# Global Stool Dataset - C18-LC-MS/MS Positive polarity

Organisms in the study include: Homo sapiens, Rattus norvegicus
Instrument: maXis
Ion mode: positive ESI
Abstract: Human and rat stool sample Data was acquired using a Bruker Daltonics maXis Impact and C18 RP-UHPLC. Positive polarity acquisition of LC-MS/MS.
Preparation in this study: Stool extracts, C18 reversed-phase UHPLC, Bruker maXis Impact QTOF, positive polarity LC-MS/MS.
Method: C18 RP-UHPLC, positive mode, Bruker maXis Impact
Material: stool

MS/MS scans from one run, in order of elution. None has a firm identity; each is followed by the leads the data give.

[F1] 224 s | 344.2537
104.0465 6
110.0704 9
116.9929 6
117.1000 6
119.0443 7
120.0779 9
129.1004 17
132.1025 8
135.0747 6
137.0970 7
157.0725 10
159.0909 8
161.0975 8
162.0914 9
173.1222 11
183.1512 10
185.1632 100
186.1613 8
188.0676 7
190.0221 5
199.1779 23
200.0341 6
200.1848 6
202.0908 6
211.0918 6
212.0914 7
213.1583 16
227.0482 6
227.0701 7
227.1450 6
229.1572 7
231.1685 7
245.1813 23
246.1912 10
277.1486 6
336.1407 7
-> [M+H]+ of C17H33N3O4; a weak lead is Val-Leu-Ile, CCC(C)C(NC(=O)C(CC(C)C)NC(=O)C(N)C(C)C)C(=O)O or something close to it.
Possible structures for C17H33N3O4 [M+H]+ (probability): Val-Ile-Ile, CCC(C)C(NC(=O)C(NC(=O)C(N)C(C)C)C(C)CC)C(=O)O (21%) | Val-Leu-Ile, CCC(C)C(NC(=O)C(CC(C)C)NC(=O)C(N)C(C)C)C(=O)O (18%) | Val-Ile-Leu, CCC(C)C(NC(=O)C(N)C(C)C)C(=O)NC(CC(C)C)C(=O)O (8%) | something else (53%)
Annotated peaks: m/z 110.0704 C5H8N3+ | m/z 116.9929 C2HN2O4+ | m/z 119.0443 C3H7N2O3+ | m/z 129.1004 C6H13N2O+ | m/z 135.0747 C4H11N2O3+ | m/z 159.0909 C10H11N2+ | m/z 162.0914 C10H12NO+ | m/z 185.1632 C10H21N2O+ | m/z 213.1583 C11H21N2O2+ | m/z 229.1572 C16H21O+ | m/z 231.1685 C11H23N2O3+

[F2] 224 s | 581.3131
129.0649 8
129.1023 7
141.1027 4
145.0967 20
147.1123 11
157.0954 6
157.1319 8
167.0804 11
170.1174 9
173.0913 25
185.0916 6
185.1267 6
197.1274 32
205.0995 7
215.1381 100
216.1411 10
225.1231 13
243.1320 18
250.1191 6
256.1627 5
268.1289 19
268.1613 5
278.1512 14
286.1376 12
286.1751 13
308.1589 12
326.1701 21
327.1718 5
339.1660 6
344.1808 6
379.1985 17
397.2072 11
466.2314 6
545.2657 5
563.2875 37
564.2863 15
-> Losses from the precursor: NH3 to 564.2863. Low-mass fragments fit 170.1174 C9H16NO2+, 129.1023 C6H13N2O+, 129.0649 C5H9N2O2+.

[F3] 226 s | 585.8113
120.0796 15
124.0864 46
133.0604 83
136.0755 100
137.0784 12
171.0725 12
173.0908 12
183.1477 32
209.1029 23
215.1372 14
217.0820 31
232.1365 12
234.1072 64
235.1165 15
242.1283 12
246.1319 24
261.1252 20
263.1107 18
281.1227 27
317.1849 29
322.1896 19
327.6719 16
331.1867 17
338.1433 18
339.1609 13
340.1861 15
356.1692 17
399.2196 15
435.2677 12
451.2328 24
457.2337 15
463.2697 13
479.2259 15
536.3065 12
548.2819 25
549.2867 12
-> Low-mass fragments fit 173.0908 C7H13N2O3+, 136.0755 C8H10NO+, 120.0796 C8H10N+. Possible markers: 136.0755 (tyrosine immonium), 120.0796 (phenylalanine immonium).

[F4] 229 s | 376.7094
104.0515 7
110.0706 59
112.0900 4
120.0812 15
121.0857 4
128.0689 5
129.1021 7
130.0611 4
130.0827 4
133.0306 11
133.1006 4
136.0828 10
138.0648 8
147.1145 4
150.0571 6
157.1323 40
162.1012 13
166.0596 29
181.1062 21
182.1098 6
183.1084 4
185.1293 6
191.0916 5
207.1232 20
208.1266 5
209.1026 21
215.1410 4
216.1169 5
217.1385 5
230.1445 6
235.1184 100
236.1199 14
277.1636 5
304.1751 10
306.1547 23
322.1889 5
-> Low-mass fragments fit 162.1012 C9H12N3+, 138.0648 C6H8N3O+, 129.1021 C6H13N2O+, 120.0812 C8H10N+.

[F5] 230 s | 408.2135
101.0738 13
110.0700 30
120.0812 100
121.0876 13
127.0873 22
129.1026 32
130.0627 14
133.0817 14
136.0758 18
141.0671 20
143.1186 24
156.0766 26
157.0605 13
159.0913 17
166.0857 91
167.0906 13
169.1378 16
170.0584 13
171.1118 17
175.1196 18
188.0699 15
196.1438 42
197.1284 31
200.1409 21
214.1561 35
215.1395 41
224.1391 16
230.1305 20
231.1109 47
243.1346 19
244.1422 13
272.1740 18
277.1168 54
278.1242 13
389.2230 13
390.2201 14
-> Likely formula C20H29N3O6 ([M+H]+, ion C20H30N3O6+).
Possible structures for C20H29N3O6 [M+H]+ (probability): Glu-Leu-Phe, CC(C)CC(NC(=O)C(N)CCC(=O)O)C(=O)NC(Cc1ccccc1)C(=O)O (5%) | Glu-Ile-Phe, CCC(C)C(NC(=O)C(N)CCC(=O)O)C(=O)NC(Cc1ccccc1)C(=O)O (5%) | something else (90%)
Annotated peaks: m/z 110.0700 C5H8N3+ | m/z 121.0876 C8H11N+• | m/z 129.1026 C6H13N2O+ | m/z 136.0758 C8H10NO+ | m/z 156.0766 C6H10N3O2+ | m/z 157.0605 C6H9N2O3+ | m/z 159.0913 C10H11N2+ | m/z 166.0857 C9H12NO2+ | m/z 170.0584 C11H8NO+ | m/z 171.1118 C8H15N2O2+ | m/z 188.0699 C11H10NO2+ | m/z 196.1438 C10H18N3O+ | m/z 197.1284 C10H17N2O2+ | m/z 200.1409 C14H18N+ | m/z 215.1395 C13H17N3+• | m/z 224.1391 C11H18N3O2+ | m/z 231.1109 C13H15N2O2+ | m/z 243.1346 C14H17N3O+• | m/z 244.1422 C14H18N3O+ | m/z 272.1740 C16H22N3O+ | m/z 277.1168 C14H17N2O4+ | m/z 278.1242 C14H18N2O4+•

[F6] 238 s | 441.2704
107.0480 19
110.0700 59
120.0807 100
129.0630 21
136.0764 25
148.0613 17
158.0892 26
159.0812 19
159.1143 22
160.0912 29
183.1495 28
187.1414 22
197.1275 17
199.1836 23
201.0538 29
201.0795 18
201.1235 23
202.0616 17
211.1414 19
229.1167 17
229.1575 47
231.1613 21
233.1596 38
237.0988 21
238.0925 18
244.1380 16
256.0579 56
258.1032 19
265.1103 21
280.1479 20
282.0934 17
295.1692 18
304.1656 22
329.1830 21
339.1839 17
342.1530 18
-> Low-mass fragments fit 120.0807 C8H10N+, 110.0700 C5H8N3+. Possible markers: 120.0807 (phenylalanine immonium), 110.0700 (histidine immonium).

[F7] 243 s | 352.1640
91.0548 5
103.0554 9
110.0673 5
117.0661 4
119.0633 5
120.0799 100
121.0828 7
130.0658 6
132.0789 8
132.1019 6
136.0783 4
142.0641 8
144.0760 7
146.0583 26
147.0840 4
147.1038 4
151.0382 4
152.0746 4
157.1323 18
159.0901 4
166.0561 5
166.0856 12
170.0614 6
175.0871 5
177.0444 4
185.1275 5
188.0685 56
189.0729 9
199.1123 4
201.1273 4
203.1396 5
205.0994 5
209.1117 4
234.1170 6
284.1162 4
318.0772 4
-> [M+H]+ of C20H21N3O3; probably H-phe-trp-oh, NC(Cc1ccccc1)C(=O)NC(Cc1c[nH]c2ccccc12)C(=O)O or a near isomer. Likely class: Carboxylic acids and derivatives.
Possible structures for C20H21N3O3 [M+H]+ (probability): H-phe-trp-oh, NC(Cc1ccccc1)C(=O)NC(Cc1c[nH]c2ccccc12)C(=O)O (84%) | something else (16%)
Annotated peaks: m/z 117.0661 C4H9N2O2+ | m/z 120.0799 C8H10N+ | m/z 132.1019 C6H14NO2+ | m/z 142.0641 C10H8N+ | m/z 144.0760 C5H10N3O2+ | m/z 146.0583 C9H8NO+ | m/z 159.0901 C10H11N2+ | m/z 166.0856 C9H12NO2+ | m/z 188.0685 C11H10NO2+ | m/z 201.1273 C14H17O+ | m/z 205.0994 C16H13+ | m/z 284.1162 C19H14N3+ (CH8O3 lost)

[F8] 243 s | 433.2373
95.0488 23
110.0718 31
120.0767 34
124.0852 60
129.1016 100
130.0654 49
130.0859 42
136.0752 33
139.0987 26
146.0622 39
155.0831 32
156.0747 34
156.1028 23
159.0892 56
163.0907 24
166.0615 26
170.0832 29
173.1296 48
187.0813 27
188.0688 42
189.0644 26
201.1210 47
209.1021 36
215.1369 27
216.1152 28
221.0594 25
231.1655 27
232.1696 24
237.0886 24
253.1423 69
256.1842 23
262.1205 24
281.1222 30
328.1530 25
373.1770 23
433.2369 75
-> Best ion formula, uncertain: C20H37N2O6S+. A better scan would help confirm this.
Annotated peaks: m/z 95.0488 C6H7O+ | m/z 129.1016 C6H13N2O+ | m/z 130.0654 C9H8N+ | m/z 130.0859 C6H12NO2+ | m/z 136.0752 C8H10NO+ | m/z 146.0622 C6H12NOS+ | m/z 166.0615 C9H10O3+• | m/z 170.0832 C11H10N2+• | m/z 188.0688 C11H10NO2+ | m/z 189.0644 C10H9N2O2+ | m/z 201.1210 C9H17N2O3+ | m/z 209.1021 C8H17O6+ | m/z 215.1369 C10H19N2O3+ | m/z 221.0594 C15H9O2+ | m/z 232.1696 C15H22NO+ | m/z 253.1423 C14H21O4+ | m/z 373.1770 C17H29N2O5S+ (C3H8O lost) | m/z 433.2369 precursor

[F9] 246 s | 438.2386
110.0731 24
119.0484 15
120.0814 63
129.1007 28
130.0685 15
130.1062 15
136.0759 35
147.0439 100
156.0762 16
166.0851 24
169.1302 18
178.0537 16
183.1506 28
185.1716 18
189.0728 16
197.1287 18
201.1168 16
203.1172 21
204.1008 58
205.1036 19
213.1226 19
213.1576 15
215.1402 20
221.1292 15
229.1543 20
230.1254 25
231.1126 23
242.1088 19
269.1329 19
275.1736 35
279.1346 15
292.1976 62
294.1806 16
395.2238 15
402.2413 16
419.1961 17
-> [M+H]+ of C25H31N3O4; probably Dicoumaroyl Spermidine, O=C(C=Cc1ccc(O)cc1)NCCCCNCCCNC(=O)C=Cc1ccc(O)cc1 or a near isomer.
Possible structures for C25H31N3O4 [M+H]+ (probability): Dicoumaroyl Spermidine, O=C(C=Cc1ccc(O)cc1)NCCCCNCCCNC(=O)C=Cc1ccc(O)cc1 (47%) | O=C1CC(c2ccc(O)cc2)NCCCN(C(=O)C=Cc2ccc(O)cc2)CCCCN1 (10%) | NCCCNCCCCN(C(=O)C=Cc1ccc(O)cc1)C(=O)C=Cc1ccc(O)cc1 (4%) | something else (39%)
Annotated peaks: m/z 119.0484 C8H7O+ | m/z 129.1007 C6H13N2O+ | m/z 136.0759 C8H10NO+ | m/z 147.0439 C9H7O2+ | m/z 156.0762 C6H10N3O2+ | m/z 166.0851 C9H12NO2+ | m/z 203.1172 C12H15N2O+ | m/z 204.1008 C12H14NO2+ | m/z 213.1226 C10H17N2O3+ | m/z 213.1576 C11H21N2O2+ | m/z 215.1402 C13H17N3+• | m/z 229.1543 C11H21N2O3+ | m/z 231.1126 C13H15N2O2+ | m/z 242.1088 C19H14+• | m/z 275.1736 C16H23N2O2+ | m/z 294.1806 C15H24N3O3+

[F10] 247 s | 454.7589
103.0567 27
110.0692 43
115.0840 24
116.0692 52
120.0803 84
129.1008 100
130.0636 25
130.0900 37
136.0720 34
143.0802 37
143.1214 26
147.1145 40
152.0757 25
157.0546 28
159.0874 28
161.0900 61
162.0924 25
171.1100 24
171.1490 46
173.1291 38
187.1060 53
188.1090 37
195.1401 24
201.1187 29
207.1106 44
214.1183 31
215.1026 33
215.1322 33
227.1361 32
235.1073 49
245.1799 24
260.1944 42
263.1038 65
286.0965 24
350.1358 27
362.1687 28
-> Low-mass fragments fit 171.1490 C9H19N2O+, 143.0802 C6H11N2O2+, 120.0803 C8H10N+, 116.0692 C5H10NO2+. Possible markers: 120.0803 (phenylalanine immonium).

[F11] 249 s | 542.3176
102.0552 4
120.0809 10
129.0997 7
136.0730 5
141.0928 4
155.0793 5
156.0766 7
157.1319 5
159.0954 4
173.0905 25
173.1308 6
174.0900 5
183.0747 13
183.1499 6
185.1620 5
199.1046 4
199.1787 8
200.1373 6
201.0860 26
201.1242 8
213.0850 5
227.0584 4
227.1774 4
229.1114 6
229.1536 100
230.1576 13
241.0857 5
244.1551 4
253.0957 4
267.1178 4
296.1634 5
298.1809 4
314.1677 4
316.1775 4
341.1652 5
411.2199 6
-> Best ion formula, uncertain: C25H44N5O8+.
Annotated peaks: m/z 102.0552 C4H8NO2+ | m/z 120.0809 C8H10N+ | m/z 156.0766 C6H10N3O2+ | m/z 157.1319 C8H17N2O+ | m/z 173.0905 C7H13N2O3+ | m/z 173.1308 C13H17+ | m/z 174.0900 C11H12NO+ | m/z 183.0747 C8H11N2O3+ | m/z 199.1787 C11H23N2O+ | m/z 200.1373 C9H18N3O2+ | m/z 201.0860 C8H13N2O4+ | m/z 213.0850 C9H13N2O4+ | m/z 227.1774 C17H23+ | m/z 229.1114 C5H17N4O6+ | m/z 229.1536 C11H21N2O3+ | m/z 241.0857 C15H13O3+ | m/z 244.1551 C13H18N5+ | m/z 253.0957 C15H13N2O2+ | m/z 267.1178 C9H19N2O7+ | m/z 296.1634 C19H22NO2+ | m/z 314.1677 C14H24N3O5+ | m/z 341.1652 C11H25N4O8+ | m/z 411.2199 C19H31N4O6+

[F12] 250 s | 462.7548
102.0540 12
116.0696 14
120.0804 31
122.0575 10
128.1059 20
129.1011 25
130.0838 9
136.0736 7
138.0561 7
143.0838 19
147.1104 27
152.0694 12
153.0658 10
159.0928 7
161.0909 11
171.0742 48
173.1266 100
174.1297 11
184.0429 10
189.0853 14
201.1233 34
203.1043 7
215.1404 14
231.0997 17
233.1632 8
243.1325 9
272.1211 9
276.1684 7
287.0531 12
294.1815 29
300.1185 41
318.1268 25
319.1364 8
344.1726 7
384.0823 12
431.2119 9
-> Low-mass fragments fit 161.0909 C6H13N2O3+, 120.0804 C8H10N+, 116.0696 C5H10NO2+, 102.0540 C4H8NO2+. Possible markers: 120.0804 (phenylalanine immonium).

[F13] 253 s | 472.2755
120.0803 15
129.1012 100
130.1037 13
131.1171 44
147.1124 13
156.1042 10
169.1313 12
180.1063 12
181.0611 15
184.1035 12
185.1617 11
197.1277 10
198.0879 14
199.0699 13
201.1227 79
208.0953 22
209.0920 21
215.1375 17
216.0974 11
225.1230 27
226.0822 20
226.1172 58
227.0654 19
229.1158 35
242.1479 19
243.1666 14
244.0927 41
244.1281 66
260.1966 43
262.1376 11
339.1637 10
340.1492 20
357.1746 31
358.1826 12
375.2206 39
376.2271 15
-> Best ion formula, uncertain: C21H38N5O7+.
Annotated peaks: m/z 120.0803 C8H10N+ | m/z 129.1012 C6H13N2O+ | m/z 131.1171 C6H15N2O+ | m/z 147.1124 C6H15N2O2+ | m/z 197.1277 C10H17N2O2+ | m/z 199.0699 C8H11N2O4+ | m/z 201.1227 C9H17N2O3+ | m/z 208.0953 C11H14NO3+ | m/z 209.0920 C10H13N2O3+ | m/z 215.1375 C10H19N2O3+ | m/z 216.0974 C8H14N3O4+ | m/z 225.1230 C11H17N2O3+ | m/z 226.1172 C10H16N3O3+ | m/z 227.0654 C9H11N2O5+ | m/z 242.1479 C11H20N3O3+ | m/z 244.1281 C10H18N3O4+ | m/z 262.1376 C10H20N3O5+ | m/z 339.1637 C15H23N4O5+ | m/z 340.1492 C15H22N3O6+ | m/z 357.1746 C15H25N4O6+ | m/z 375.2206 C16H31N4O6+ (C5H7NO lost)

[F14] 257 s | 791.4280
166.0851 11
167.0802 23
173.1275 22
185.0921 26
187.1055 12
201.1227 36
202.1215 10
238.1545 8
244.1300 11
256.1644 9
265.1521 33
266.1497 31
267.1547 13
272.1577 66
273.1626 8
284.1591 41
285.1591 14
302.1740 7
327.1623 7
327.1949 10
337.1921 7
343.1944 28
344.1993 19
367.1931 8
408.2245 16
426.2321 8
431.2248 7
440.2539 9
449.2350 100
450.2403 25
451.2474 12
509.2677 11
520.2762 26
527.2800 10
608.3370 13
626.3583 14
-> [M+H]+ of C37H58N8O11; a weak lead is CC(NC(=O)C(NC(=O)C(N)C(C)O)C(C)C)C(=O)NC(C)C(=O)N1CCCC1C(=O)NC(CO)C(=O)NC(C(=O)NC(Cc1ccccc1)C(=O)O)C(C)C or something close to it. Likely class: Polypeptides.
Possible structures for C37H58N8O11 [M+H]+ (probability): CC(NC(=O)C(NC(=O)C(N)C(C)O)C(C)C)C(=O)NC(C)C(=O)N1CCCC1C(=O)NC(CO)C(=O)NC(C(=O)NC(Cc1ccccc1)C(=O)O)C(C)C (39%) | something else (61%)
Annotated peaks: m/z 166.0851 C9H12NO2+ | m/z 167.0802 C8H11N2O2+ | m/z 173.1275 C8H17N2O2+ | m/z 185.0921 C8H13N2O3+ | m/z 201.1227 C9H17N2O3+ | m/z 202.1215 C13H16NO+ | m/z 238.1545 C12H20N3O2+ | m/z 244.1300 C11H14N7+ | m/z 256.1644 C12H22N3O3+ | m/z 285.1591 C17H21N2O2+ | m/z 302.1740 C18H24NO3+ | m/z 440.2539 C25H34N3O4+

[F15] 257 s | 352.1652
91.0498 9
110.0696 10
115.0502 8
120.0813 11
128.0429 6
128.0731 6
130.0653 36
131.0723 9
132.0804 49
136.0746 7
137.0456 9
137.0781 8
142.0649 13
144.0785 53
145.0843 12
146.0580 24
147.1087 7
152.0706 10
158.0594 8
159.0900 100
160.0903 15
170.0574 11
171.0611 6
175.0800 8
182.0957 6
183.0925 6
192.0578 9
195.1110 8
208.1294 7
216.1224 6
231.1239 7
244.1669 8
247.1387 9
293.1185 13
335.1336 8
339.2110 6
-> [M+H]+ of C20H21N3O3; probably Trp-Phe, NC(Cc1c[nH]c2ccccc12)C(=O)NC(Cc1ccccc1)C(=O)O or a near isomer. Likely class: Carboxylic acids and derivatives.
Possible structures for C20H21N3O3 [M+H]+ (probability): Trp-Phe, NC(Cc1c[nH]c2ccccc12)C(=O)NC(Cc1ccccc1)C(=O)O (82%) | H-phe-trp-oh, NC(Cc1ccccc1)C(=O)NC(Cc1c[nH]c2ccccc12)C(=O)O (6%) | NC(Cc1ccccc1)C(=O)C(c1c[nH]c2ccccc12)C(N)C(=O)O (3%) | something else (9%)
Annotated peaks: m/z 91.0498 C2H7N2O2+ | m/z 110.0696 C5H8N3+ | m/z 115.0502 C4H7N2O2+ | m/z 130.0653 C9H8N+ | m/z 132.0804 C9H10N+ | m/z 136.0746 C8H10NO+ | m/z 142.0649 C10H8N+ | m/z 152.0706 C8H10NO2+ | m/z 158.0594 C10H8NO+ | m/z 159.0900 C10H11N2+ | m/z 182.0957 C13H12N+ | m/z 195.1110 C10H15N2O2+

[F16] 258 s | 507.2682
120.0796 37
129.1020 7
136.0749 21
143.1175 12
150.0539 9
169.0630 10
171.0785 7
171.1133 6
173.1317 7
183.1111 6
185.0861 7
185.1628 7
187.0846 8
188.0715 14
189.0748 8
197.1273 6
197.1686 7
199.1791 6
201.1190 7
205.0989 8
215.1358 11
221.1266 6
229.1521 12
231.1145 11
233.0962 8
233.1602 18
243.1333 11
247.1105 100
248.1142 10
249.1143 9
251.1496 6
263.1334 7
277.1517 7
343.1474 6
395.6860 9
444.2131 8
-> Low-mass fragments fit 173.1317 C13H17+, 143.1175 C7H15N2O+, 129.1020 C6H13N2O+, 120.0796 C8H10N+. Possible markers: 120.0796 (phenylalanine immonium). Formula candidates: C26H39N2O8+ 0.18.
